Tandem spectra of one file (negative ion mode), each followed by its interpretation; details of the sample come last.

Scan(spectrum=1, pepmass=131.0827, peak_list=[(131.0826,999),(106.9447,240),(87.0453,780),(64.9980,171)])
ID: Likely formula C5H12N2O2 ([M-H]-, ion C5H11N2O2-). Observed at 14.3 min. CE 77.
Annotated peaks: m/z 131.0826 C5H11N2O2- precursor; m/z 87.0453 C4H7O2- (loss of CH4N2)
Candidates for C5H12N2O2 [M-H]-, with the chance of each: Ornithine, NCCCC(N)C(=O)O (0.11); not listed (0.89)

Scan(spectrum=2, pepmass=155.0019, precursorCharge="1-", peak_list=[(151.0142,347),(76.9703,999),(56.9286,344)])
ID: Tentative composition C3H7O5S-. Observed at 14.4 min. CE 77.
Annotated peaks: m/z 76.9703 CHO2S- (loss of C2H6O3)
Candidates for C3H8O5S [M-H]-, with the chance of each: methyl 2,2-dihydroxyethanesulfonate, COS(=O)(=O)CC(O)O (0.14); 2-hydroxypropan-2-yl hydrogen sulfate, CC(C)(O)OS(=O)(=O)O (0.03); not listed (0.83)

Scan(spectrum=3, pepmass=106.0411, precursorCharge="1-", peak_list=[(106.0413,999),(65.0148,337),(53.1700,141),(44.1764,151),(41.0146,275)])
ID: Likely formula C5H5N3 ([M-H]-, ion C5H4N3-). Observed at 14.4 min. CE 77.
Annotated peaks: m/z 106.0413 C5H4N3- precursor; m/z 65.0148 C3HN2- (loss of C2H3N)
Candidates for C5H5N3 [M-H]-, with the chance of each: 5-ethynyl-1H-imidazol-2-amine, C#Cc1cnc(N)[nH]1 (0.10); CC(CC#N)=NC#N (in silico) (0.04); not listed (0.86)

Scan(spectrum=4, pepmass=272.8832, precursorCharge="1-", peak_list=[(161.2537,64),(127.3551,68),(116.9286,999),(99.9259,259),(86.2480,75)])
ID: Likely inorganic or metal-containing ion. A better scan would help confirm this. Observed at 14.4 min. CE 77.

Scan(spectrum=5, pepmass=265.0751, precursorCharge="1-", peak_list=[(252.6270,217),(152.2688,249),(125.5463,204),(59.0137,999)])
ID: Tentative composition C10H17O6S-. A better scan would help confirm this. Observed at 14.4 min. CE 77.
Annotated peaks: m/z 59.0137 C2H3O2-

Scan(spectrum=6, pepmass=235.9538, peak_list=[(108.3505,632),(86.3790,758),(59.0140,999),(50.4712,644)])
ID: Likely inorganic or metal-containing ion. A better scan would help confirm this. Observed at 14.4 min. CE 77.

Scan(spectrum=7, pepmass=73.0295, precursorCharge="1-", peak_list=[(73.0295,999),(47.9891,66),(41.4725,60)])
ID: Ion formula C3H5O2-; adduct and structure open. A better scan would help confirm this. Observed at 14.4 min. CE 77.

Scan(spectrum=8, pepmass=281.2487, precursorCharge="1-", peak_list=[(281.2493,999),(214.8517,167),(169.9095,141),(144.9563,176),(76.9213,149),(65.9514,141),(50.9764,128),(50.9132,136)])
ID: Tentative composition C18H33O2-. Much of the strong signal is not assigned to this ion. Observed at 14.4 min. CE 77.

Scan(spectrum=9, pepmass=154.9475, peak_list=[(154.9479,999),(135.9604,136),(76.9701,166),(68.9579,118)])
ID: Tentative composition C2H3O4S2-. Another ion of the same compound would help confirm this. The spectrum may be mixed. Observed at 14.4 min. CE 77.

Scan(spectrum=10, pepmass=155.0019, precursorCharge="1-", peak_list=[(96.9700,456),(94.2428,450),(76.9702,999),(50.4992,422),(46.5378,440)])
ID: Tentative composition C3H7O5S-. A better scan would help confirm this. Observed at 14.4 min. CE 77.

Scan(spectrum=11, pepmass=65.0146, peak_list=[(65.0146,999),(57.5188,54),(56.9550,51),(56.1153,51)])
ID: Tentative composition C3HN2-. A better scan would help confirm this. Observed at 14.4 min. CE 77.

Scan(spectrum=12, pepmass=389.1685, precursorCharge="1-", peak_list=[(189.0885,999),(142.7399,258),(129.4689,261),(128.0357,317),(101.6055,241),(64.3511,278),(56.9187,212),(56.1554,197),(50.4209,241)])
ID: Tentative composition C15H25N4O8-. A better scan would help confirm this. Much of the strong signal is not assigned to this ion. Observed at 14.4 min. CE 77.

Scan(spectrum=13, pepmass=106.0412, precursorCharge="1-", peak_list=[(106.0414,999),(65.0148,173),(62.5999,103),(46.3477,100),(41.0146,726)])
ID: Likely formula C5H5N3 ([M-H]-, ion C5H4N3-). Observed at 14.4 min. CE 77.
Annotated peaks: m/z 106.0414 C5H4N3- precursor; m/z 65.0148 C3HN2- (loss of C2H3N)
Candidates for C5H5N3 [M-H]-, with the chance of each: 5-ethynyl-1H-imidazol-2-amine, C#Cc1cnc(N)[nH]1 (0.10); CC(CC#N)=NC#N (in silico) (0.04); not listed (0.86)

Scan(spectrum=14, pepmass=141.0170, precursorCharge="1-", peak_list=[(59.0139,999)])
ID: Tentative composition C4H6NaO4-. Another ion of the same compound would help confirm this. Observed at 14.4 min. CE 77.
Annotated peaks: m/z 59.0139 C2H3O2- (loss of C2H3NaO2)

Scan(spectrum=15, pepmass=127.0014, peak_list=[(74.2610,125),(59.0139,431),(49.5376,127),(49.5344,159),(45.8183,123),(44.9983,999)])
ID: Reads as salt cluster ion (C3H4O4Na-). Observed at 14.5 min. CE 77.

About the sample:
Species: Escherichia coli
Mass spectrometer: Thermo Orbitrap Exploris 240
Material: bacterial cell pellet
Time: 2 h
Strain: clinical isolate
Treatment: untreated growth control
Run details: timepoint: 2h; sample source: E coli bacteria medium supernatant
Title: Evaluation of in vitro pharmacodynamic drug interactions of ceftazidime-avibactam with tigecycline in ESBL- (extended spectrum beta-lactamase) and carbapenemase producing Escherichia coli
